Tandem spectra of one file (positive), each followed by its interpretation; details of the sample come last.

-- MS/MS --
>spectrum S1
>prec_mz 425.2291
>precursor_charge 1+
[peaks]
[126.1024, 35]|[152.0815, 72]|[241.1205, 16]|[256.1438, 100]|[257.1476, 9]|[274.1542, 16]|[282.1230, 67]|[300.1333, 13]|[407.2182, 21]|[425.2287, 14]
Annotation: Small ions: 152.0815 C7H10N3O+. Eluted at 145 s.

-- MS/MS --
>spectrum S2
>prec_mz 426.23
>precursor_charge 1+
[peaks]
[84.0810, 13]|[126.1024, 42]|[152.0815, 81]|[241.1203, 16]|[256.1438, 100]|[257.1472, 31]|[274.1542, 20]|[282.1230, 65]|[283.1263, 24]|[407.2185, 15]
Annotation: Small ions: 152.0815 C7H10N3O+, 84.0810 C5H10N+. Eluted at 146 s.

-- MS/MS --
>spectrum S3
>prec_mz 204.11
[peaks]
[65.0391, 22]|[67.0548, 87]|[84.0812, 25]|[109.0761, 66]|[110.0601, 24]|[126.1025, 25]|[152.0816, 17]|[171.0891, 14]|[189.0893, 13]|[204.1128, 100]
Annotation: Small ions: 152.0816 C7H10N3O+, 110.0601 C6H8NO+, 109.0761 C6H9N2+, 84.0812 C5H10N+, 67.0548 C5H7+, 65.0391 C5H5+. Eluted at 146 s.

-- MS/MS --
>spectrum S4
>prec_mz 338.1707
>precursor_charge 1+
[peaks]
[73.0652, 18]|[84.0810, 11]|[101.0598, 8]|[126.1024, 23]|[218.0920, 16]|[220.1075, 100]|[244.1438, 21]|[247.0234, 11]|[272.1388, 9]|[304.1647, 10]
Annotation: Small ions: 101.0598 C5H9O2+, 84.0810 C5H10N+, 73.0652 C4H9O+. Eluted at 147 s.

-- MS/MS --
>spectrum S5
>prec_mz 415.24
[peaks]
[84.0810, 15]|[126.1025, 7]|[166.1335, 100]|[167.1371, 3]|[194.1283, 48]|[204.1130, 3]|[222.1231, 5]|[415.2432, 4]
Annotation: Small ions: 166.1335 C9H16N3+, 84.0810 C5H10N+. Eluted at 148 s.

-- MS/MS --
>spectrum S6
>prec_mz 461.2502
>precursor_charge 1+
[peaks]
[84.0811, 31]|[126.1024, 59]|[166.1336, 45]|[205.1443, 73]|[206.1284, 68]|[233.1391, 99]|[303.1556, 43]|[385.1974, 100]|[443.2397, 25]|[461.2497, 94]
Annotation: Small ions: 166.1336 C9H16N3+, 84.0811 C5H10N+. Eluted at 148 s.

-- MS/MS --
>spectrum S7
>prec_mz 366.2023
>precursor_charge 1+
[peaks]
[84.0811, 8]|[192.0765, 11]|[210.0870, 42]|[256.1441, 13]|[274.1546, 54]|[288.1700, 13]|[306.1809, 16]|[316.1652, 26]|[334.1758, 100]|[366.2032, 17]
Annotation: Small ions: 84.0811 C5H10N+. Eluted at 149 s.

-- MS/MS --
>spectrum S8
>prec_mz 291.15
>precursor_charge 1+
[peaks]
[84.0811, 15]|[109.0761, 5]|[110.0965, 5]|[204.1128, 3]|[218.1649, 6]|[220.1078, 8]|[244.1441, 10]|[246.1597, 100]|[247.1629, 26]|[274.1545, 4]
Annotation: Small ions: 110.0965 C7H12N+, 84.0811 C5H10N+. Eluted at 150 s.

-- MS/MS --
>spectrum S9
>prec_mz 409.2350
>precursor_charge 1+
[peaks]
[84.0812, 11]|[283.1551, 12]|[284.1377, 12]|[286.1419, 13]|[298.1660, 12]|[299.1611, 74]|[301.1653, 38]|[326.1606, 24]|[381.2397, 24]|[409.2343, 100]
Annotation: Small ions: 84.0812 C5H10N+. Eluted at 150 s.

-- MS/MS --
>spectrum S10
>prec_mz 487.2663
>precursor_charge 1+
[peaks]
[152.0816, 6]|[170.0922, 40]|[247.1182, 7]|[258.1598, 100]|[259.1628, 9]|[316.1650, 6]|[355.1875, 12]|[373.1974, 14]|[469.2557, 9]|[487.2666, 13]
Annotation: Small ions: 170.0922 C7H12N3O2+, 152.0816 C7H10N3O+. Eluted at 151 s.

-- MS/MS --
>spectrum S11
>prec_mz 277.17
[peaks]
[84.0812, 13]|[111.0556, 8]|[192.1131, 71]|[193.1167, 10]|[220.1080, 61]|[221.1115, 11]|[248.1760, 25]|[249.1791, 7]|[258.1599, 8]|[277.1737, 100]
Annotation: Small ions: 84.0812 C5H10N+. Eluted at 151 s.

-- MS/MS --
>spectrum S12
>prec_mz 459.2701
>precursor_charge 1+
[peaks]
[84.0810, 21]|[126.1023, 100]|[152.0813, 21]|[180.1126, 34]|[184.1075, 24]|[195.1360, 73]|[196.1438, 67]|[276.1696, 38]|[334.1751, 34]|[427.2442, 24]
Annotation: Small ions: 84.0810 C5H10N+. Eluted at 153 s.

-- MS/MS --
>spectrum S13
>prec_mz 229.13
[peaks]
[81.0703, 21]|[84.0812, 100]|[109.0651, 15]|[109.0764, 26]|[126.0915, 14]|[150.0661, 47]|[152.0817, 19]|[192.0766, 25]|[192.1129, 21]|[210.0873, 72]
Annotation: Small ions: 152.0817 C7H10N3O+, 109.0764 C6H9N2+, 109.0651 C7H9O+, 84.0812 C5H10N+, 81.0703 C6H9+. Eluted at 154 s.

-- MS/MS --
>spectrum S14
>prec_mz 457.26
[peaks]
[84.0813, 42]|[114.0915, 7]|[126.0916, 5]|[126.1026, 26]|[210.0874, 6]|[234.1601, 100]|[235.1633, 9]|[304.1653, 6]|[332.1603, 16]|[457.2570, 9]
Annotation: Small ions: 114.0915 C6H12NO+, 84.0813 C5H10N+. Eluted at 154 s.

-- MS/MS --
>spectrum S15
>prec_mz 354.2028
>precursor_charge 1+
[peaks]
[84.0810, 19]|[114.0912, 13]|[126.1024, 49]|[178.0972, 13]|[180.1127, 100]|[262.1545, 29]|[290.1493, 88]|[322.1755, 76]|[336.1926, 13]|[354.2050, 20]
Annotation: Small ions: 84.0810 C5H10N+. Eluted at 155 s.

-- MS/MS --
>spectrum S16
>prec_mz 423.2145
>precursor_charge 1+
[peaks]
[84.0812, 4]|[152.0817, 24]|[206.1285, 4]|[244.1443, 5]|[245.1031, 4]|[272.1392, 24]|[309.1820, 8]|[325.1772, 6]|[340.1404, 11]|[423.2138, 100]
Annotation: Small ions: 152.0817 C7H10N3O+, 84.0812 C5H10N+. Eluted at 156 s.

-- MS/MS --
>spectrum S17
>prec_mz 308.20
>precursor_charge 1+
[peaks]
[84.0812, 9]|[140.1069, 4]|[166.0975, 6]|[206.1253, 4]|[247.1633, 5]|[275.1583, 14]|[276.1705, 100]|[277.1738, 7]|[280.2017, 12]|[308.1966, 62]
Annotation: Small ions: 84.0812 C5H10N+. Eluted at 156 s.

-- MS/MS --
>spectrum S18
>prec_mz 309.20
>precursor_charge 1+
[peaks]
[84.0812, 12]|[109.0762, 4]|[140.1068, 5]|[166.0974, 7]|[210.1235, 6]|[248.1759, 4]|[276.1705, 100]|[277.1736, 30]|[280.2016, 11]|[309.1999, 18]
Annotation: C16H26N3O3+; most likely C16H25N3O3 as [M+H]+. No structure assigned. The selected precursor is its M+1 isotope peak. (p = 0.86). Eluted at 157 s.

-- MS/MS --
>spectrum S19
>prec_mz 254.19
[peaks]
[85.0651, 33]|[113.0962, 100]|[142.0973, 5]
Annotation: Unknown. Eluted at 158 s.

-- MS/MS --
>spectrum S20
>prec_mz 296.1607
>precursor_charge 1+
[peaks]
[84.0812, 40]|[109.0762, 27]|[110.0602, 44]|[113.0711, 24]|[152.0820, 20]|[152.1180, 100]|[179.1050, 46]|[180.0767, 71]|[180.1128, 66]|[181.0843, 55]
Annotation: Small ions: 152.1180 C8H14N3+, 152.0820 C7H10N3O+, 113.0711 C5H9N2O+, 110.0602 C6H8NO+, 109.0762 C6H9N2+, 84.0812 C5H10N+. Eluted at 158 s.

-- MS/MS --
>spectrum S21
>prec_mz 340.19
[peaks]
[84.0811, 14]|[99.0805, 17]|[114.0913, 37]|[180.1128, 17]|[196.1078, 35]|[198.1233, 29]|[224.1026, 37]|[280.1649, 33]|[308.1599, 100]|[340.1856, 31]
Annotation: Small ions: 114.0913 C6H12NO+, 99.0805 C6H11O+, 84.0811 C5H10N+. Eluted at 158 s.

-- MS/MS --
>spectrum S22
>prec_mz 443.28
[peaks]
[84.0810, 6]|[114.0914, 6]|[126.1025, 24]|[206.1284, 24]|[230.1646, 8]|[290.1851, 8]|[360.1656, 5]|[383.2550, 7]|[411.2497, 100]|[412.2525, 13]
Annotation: Small ions: 114.0914 C6H12NO+, 84.0810 C5H10N+. Eluted at 158 s.

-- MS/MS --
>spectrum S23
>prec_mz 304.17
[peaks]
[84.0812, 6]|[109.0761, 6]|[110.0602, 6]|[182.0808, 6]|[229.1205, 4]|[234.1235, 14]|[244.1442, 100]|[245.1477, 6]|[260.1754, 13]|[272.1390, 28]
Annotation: Small ions: 110.0602 C6H8NO+, 109.0761 C6H9N2+, 84.0812 C5H10N+. Eluted at 159 s.

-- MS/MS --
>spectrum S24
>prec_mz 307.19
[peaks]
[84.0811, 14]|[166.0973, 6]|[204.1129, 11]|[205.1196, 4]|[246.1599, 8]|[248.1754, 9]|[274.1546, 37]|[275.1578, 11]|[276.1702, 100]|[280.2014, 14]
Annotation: Small ions: 84.0811 C5H10N+. Eluted at 160 s.

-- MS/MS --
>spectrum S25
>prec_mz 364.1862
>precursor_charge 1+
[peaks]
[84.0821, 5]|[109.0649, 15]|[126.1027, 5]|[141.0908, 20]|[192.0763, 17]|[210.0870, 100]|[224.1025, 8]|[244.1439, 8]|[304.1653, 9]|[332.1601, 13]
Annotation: Small ions: 109.0649 C7H9O+. Eluted at 160 s.

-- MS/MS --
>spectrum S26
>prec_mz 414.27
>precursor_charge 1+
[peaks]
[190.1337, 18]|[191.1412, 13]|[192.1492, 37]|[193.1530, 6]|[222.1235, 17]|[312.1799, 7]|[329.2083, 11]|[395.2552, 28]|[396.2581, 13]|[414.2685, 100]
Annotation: No annotation. Eluted at 160 s.

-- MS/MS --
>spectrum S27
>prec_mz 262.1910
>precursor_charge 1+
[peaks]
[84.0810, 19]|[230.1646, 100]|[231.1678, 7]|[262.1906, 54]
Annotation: Small ions: 84.0810 C5H10N+. Eluted at 161 s.

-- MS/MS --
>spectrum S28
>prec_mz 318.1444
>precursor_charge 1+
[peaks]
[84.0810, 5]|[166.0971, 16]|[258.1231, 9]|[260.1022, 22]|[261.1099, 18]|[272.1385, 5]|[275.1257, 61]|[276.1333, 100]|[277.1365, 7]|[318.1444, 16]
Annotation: Small ions: 166.0971 C8H12N3O+. Eluted at 161 s.

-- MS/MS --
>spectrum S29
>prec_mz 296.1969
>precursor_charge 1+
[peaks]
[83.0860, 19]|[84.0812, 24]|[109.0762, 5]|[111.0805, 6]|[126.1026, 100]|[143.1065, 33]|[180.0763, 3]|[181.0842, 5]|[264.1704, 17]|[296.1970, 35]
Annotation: Small ions: 111.0805 C7H11O+, 109.0762 C6H9N2+, 84.0812 C5H10N+, 83.0860 C6H11+. Eluted at 161 s.

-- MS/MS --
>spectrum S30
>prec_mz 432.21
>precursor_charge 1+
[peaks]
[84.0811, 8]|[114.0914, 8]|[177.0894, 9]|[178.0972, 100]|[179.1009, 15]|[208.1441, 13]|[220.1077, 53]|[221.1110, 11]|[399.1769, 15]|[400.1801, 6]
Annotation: Small ions: 114.0914 C6H12NO+, 84.0811 C5H10N+. Eluted at 161 s.

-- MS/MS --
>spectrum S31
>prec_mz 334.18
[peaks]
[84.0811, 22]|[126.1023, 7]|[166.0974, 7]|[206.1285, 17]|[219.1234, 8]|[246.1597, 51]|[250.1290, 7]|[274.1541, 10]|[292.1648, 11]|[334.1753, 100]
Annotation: Small ions: 84.0811 C5H10N+. Eluted at 162 s.

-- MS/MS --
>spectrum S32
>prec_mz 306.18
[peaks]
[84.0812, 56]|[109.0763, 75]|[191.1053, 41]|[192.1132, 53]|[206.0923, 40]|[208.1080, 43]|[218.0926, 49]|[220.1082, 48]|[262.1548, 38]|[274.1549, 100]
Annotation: Small ions: 109.0763 C6H9N2+, 84.0812 C5H10N+. Eluted at 162 s.

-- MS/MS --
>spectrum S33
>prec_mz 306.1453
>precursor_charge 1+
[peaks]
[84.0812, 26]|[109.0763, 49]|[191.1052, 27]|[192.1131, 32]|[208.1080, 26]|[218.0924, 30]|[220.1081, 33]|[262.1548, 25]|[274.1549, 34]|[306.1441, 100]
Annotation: Small ions: 109.0763 C6H9N2+, 84.0812 C5H10N+. Eluted at 162 s.

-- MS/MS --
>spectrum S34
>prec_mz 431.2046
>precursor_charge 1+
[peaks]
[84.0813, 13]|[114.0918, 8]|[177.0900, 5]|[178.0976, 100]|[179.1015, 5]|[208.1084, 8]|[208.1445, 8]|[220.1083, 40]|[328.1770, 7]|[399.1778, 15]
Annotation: Small ions: 114.0918 C6H12NO+, 84.0813 C5H10N+. Eluted at 162 s.

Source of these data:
Source: Euphorbiaceae
Mass spectrometer: Q-Exactive Plus
Preparation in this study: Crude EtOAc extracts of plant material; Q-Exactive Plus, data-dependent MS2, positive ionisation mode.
Setting: New Caledonia
Material: plant crude extract
Extract: ethyl acetate
Method: Q-Exactive Plus, ddMS2, positive mode
Dataset: New Caledonian Euphorbiaceae part1
